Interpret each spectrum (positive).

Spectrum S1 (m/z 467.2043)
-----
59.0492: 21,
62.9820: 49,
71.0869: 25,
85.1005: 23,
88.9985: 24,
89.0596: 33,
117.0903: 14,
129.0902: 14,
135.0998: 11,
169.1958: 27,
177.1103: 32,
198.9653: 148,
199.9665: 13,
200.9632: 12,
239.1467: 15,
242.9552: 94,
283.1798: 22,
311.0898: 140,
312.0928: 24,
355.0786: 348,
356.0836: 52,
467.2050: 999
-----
Low-mass fragments fit 89.0596 C4H9O2+, 59.0492 C3H7O+. Retention 637 s.

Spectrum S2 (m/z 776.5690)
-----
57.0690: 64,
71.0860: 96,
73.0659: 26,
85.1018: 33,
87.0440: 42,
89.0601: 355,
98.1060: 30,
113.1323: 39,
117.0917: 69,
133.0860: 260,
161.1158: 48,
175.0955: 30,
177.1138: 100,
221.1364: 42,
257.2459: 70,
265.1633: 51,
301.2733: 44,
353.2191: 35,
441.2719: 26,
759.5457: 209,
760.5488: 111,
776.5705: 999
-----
Tentative composition C38H82NO14+. Likely class: Organooxygen compounds. Retention 643 s.
Annotated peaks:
- 776.5705: precursor
- 759.5457: C38H79O14+
- 301.2733: C18H37O3+
- 265.1633: C12H25O6+
- 177.1138: C11H15NO+•
- 175.0955: C8H15O4+
- 133.0860: C6H13O3+
- 117.0917: C6H13O2+
- 113.1323: C8H17+
- 89.0601: C4H9O2+
- 87.0440: C4H7O2+
- 85.1018: C6H13+
- 71.0860: C5H11+
- 57.0690: C4H9+

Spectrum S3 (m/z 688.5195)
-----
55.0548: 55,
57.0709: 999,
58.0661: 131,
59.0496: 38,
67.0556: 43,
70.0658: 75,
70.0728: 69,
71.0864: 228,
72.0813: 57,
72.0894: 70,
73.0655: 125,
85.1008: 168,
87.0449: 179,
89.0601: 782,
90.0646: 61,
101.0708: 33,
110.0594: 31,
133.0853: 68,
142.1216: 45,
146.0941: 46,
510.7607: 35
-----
The ion is C34H74NO12+. This scan alone may not settle the call. Retention 642 s.
Annotated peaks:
- 133.0853: C6H13O3+
- 89.0601: C4H9O2+
- 87.0449: C4H7O2+
- 85.1008: C6H13+
- 73.0655: C4H9O+
- 71.0864: C5H11+
- 55.0548: C4H7+

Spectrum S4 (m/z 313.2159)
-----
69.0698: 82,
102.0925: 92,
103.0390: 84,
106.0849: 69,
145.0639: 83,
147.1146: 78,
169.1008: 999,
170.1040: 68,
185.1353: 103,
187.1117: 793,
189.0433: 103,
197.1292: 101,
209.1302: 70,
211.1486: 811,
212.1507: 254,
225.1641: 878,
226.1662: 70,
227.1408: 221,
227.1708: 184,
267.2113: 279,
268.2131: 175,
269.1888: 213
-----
Ion C21H29O2+, likely [M+H]+ of C21H28O2; structure open. Retention 641 s.
Annotated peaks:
- 269.1888: C19H25O+
- 267.2113: C20H27+
- 225.1641: C17H21+
- 211.1486: C16H19+
- 187.1117: C13H15O+
- 169.1008: C13H13+
- 145.0639: C10H9O+
- 69.0698: C5H9+

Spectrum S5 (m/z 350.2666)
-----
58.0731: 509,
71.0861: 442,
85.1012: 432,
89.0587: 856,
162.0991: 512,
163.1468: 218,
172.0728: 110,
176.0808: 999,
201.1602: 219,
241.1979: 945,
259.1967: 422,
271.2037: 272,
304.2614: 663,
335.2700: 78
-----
Neutral losses: CH2O2 to 304.2614. Low-mass fragments fit 85.1012 C6H13+. Retention 673 s.

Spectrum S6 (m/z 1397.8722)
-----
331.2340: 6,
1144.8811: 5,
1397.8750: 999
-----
Ion C67H118N14NaO16+, likely [M+Na]+ of C67H118N14O16; structure open. This ion alone may not settle the call. Retention 659 s.

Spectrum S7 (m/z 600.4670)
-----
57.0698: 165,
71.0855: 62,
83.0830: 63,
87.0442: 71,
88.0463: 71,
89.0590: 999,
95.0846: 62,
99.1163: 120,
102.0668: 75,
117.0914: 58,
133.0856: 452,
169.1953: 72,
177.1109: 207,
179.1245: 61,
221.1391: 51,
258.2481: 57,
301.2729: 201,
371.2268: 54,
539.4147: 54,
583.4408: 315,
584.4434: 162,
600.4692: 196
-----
[M+NH4]+ of C30H62O10; a weak lead is Polidocanol, CCCCCCCCCCCCOCCOCCOCCOCCOCCOCCOCCOCCOCCO or something close to it. This scan alone may not settle the call. Retention 647 s.
Candidates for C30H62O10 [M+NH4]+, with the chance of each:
- Polidocanol, CCCCCCCCCCCCOCCOCCOCCOCCOCCOCCOCCOCCOCCO 0.52
- CCCCCCCCOCCOCCOCCOCCOCCOCCOCCOCCOCCOCCCC 0.08
- CCCCCCCCCCCCC(O)COCCOCCOCCOCCOCCOCCOCCOCCO 0.04
- other 0.36
Annotated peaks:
- 600.4692: precursor
- 583.4408: C30H63O10+
- 539.4147: C28H59O9+
- 371.2268: C16H35O9+
- 301.2729: C18H37O3+
- 169.1953: C12H25+
- 133.0856: C6H13O3+
- 117.0914: C6H13O2+
- 99.1163: C7H15+
- 95.0846: C7H11+
- 89.0590: C4H9O2+
- 87.0442: C4H7O2+
- 71.0855: C5H11+
- 57.0698: C4H9+

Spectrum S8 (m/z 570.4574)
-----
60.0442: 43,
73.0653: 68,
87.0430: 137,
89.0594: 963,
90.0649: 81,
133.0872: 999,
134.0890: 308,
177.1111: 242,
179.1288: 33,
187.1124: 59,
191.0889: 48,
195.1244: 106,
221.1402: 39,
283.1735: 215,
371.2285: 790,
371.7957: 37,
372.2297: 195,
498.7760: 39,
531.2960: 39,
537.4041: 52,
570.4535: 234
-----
Ion C29H64NO9+, likely [M+NH4]+ of C29H60O9; structure open. Retention 689 s.

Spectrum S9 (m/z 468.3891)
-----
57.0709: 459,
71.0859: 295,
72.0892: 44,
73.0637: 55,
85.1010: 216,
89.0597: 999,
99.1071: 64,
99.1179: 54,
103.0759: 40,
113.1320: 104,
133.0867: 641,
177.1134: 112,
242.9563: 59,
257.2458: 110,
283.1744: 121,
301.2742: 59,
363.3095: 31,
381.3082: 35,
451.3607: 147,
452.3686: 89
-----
[M+NH4]+ of C24H50O7; a weak lead is Hexaethylene glycol monododecyl ether, CCCCCCCCCCCCOCCOCCOCCOCCOCCOCCO or something close to it. This scan alone may not settle the call. Retention 634 s.
Candidates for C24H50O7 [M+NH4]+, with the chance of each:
- Hexaethylene glycol monododecyl ether, CCCCCCCCCCCCOCCOCCOCCOCCOCCOCCO 0.50
- other 0.50
Annotated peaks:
- 283.1744: C12H27O7+
- 113.1320: C8H17+
- 85.1010: C6H13+
- 71.0859: C5H11+

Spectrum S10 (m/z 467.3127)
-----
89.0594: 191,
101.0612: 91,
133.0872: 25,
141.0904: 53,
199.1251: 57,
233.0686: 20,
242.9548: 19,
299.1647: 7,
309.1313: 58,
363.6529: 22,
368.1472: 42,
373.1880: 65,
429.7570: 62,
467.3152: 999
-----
Low-mass fragments fit 141.0904 C8H13O2+, 89.0594 C4H9O2+. Retention 680 s.

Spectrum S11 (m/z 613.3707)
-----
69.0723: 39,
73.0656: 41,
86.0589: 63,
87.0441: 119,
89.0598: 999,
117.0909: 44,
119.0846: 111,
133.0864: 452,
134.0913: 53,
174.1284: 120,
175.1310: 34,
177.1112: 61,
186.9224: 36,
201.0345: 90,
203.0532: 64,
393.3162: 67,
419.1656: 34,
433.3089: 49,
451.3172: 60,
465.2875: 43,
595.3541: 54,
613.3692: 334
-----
Tentative composition C34H54NaO8+. This scan alone may not settle the call. Retention 685 s.
Annotated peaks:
- 613.3692: precursor
- 451.3172: C28H44NaO3+
- 203.0532: C6H12NaO6+
- 119.0846: C9H11+
- 117.0909: C6H13O2+
- 87.0441: C4H7O2+
- 73.0656: C4H9O+

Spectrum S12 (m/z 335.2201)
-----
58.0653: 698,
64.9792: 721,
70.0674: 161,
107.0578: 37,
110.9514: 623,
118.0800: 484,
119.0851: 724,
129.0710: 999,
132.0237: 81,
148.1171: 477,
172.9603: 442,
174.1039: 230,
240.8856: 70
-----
Low-mass fragments fit 119.0851 C9H11+, 58.0653 C3H8N+. Retention 655 s.

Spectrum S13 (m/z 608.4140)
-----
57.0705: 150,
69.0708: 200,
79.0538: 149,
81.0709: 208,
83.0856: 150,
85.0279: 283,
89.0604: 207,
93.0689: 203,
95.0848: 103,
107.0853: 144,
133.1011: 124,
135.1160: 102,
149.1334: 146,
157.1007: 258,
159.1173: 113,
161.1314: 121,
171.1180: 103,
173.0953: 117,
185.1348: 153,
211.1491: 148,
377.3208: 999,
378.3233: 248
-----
Tentative composition C34H58NO8+. This scan alone may not settle the call. Retention 683 s.

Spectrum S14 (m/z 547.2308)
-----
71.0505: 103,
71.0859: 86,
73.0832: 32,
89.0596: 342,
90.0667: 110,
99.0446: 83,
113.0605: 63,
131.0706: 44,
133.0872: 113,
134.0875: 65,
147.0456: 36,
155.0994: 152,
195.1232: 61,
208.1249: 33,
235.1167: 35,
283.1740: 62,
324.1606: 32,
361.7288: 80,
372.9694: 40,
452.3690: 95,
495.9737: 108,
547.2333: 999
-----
Low-mass fragments fit 89.0596 C4H9O2+, 71.0859 C5H11+. Retention 632 s.

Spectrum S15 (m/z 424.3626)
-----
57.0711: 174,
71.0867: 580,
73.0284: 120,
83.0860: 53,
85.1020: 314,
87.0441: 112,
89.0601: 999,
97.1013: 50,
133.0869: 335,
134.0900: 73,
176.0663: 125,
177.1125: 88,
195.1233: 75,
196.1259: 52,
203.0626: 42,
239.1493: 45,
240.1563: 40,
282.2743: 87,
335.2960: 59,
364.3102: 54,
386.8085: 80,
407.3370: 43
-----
[M+NH4]+ of C22H46O6; a weak lead is Laureth-5, CCCCCCCCCCCCOCCOCCOCCOCCOCCO or something close to it. Likely class: Organooxygen compounds. This scan alone may not settle the call. Retention 630 s.
Candidates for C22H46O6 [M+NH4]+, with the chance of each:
- Laureth-5, CCCCCCCCCCCCOCCOCCOCCOCCOCCO 0.53
- CCCCCCCCC(C)CCOCCOCCOCCOCCOCCO 0.04
- CCCCCCC(C)CCCCOCCOCCOCCOCCOCCO 0.04
- CCCCCC(C)CCCCCOCCOCCOCCOCCOCCO 0.04
- other 0.35
Annotated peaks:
- 407.3370: C22H47O6+
- 239.1493: C10H23O6+
- 195.1233: C8H19O5+
- 97.1013: C7H13+
- 87.0441: C4H7O2+
- 85.1020: C6H13+
- 83.0860: C6H11+
- 73.0284: C3H5O2+

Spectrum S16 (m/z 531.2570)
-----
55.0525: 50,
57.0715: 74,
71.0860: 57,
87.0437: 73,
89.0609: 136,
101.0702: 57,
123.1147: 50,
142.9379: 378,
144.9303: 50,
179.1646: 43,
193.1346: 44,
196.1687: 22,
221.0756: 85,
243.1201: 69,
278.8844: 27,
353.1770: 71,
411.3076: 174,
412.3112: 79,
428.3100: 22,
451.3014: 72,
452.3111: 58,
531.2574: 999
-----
Neutral losses: SO3 to 451.3014. Low-mass fragments fit 87.0437 C4H7O2+. Retention 631 s.

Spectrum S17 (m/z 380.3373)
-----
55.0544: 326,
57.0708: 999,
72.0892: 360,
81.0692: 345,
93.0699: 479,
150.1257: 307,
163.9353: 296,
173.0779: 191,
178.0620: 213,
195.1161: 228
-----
Tentative composition C20H46NO5+. This scan alone may not settle the call. Retention 665 s.

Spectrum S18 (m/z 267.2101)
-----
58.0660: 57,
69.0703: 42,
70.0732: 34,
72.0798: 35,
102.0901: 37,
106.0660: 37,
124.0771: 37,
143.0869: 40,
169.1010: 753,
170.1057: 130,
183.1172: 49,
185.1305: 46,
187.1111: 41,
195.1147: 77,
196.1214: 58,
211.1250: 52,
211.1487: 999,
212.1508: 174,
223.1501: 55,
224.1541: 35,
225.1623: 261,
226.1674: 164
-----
Tentative composition C20H27+. This scan alone may not settle the call. Retention 639 s.
Annotated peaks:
- 211.1487: C16H19+
- 183.1172: C14H15+
- 169.1010: C13H13+
- 69.0703: C5H9+

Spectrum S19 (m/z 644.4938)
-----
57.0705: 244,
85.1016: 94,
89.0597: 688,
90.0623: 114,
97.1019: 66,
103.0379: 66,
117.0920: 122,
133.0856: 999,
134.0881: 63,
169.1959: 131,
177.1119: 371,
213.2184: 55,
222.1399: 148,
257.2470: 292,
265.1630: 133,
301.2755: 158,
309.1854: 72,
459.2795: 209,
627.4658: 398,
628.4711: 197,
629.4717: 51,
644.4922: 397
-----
Ion C32H70NO11+, likely [M+NH4]+ of C32H66O11; structure open. This scan alone may not settle the call. Retention 644 s.
Candidates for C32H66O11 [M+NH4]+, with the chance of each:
- CCCCCCCCCCCCOCCOCCOCCOCCOCCOCCOCCOCCOCCOCCO 0.38
- CCCCCCCCCCCCC(O)COCCOCCOCCOCCOCCOCCOCCOCCOCCO 0.05
- other 0.57
Annotated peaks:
- 644.4922: precursor
- 627.4658: C32H67O11+
- 459.2795: C20H43O11+
- 309.1854: C21H25O2+
- 301.2755: C21H35N+•
- 257.2470: C16H33O2+
- 222.1399: C17H18+•
- 177.1119: C8H17O4+
- 133.0856: C6H13O3+
- 103.0379: C4H7O3+
- 97.1019: C7H13+
- 89.0597: C4H9O2+
- 85.1016: C6H13+
- 57.0705: C4H9+

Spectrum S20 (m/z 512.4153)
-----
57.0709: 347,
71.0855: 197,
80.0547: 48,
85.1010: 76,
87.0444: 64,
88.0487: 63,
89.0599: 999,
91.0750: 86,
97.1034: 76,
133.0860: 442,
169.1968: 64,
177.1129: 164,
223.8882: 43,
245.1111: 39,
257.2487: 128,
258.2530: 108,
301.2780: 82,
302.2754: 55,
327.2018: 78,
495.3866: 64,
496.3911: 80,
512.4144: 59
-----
Ion C26H58NO8+, likely [M+NH4]+ of C26H54O8; structure open. This scan alone may not settle the call. Retention 653 s.
Candidates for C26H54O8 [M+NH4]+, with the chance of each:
- Dodecylheptaglycol, CCCCCCCCCCCCOCCOCCOCCOCCOCCOCCOCCO 0.35
- CCCCCCCOCCOCCOCCOCCOCCOCCOCCOCCCCC 0.03
- other 0.62
Annotated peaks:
- 512.4144: precursor
- 327.2018: C14H31O8+
- 133.0860: C6H13O3+
- 91.0750: C4H11O2+
- 89.0599: C4H9O2+
- 87.0444: C4H7O2+
- 85.1010: C6H13+
- 71.0855: C5H11+

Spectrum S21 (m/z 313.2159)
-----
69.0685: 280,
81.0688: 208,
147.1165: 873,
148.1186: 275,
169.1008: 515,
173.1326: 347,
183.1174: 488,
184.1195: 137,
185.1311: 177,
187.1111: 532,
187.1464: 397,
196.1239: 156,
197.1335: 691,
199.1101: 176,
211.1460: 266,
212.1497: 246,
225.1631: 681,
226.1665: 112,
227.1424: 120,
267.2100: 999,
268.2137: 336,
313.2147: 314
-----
Ion C21H29O2+, likely [M+H]+ of C21H28O2; structure open. Retention 675 s.
Annotated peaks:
- 313.2147: precursor
- 267.2100: C20H27+
- 227.1424: C16H19O+
- 225.1631: C17H21+
- 196.1239: C15H16+•
- 187.1111: C13H15O+
- 183.1174: C14H15+
- 173.1326: C13H17+
- 169.1008: C13H13+
- 147.1165: C11H15+
- 81.0688: C6H9+

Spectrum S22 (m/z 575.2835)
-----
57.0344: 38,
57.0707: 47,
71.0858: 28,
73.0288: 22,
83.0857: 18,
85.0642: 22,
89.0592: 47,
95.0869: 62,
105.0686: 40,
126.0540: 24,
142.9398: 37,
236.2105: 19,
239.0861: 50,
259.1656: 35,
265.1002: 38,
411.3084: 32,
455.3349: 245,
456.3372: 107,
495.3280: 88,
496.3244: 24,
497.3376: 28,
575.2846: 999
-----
Neutral losses: SO3 to 495.3280. Low-mass fragments fit 89.0592 C4H9O2+, 85.0642 C5H9O+, 83.0857 C6H11+, 71.0858 C5H11+. Retention 633 s.

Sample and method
Sample origin: Tolypocladium inflatum
Mass spectrometer: 6545 Q-TOF LC/MS
Preparation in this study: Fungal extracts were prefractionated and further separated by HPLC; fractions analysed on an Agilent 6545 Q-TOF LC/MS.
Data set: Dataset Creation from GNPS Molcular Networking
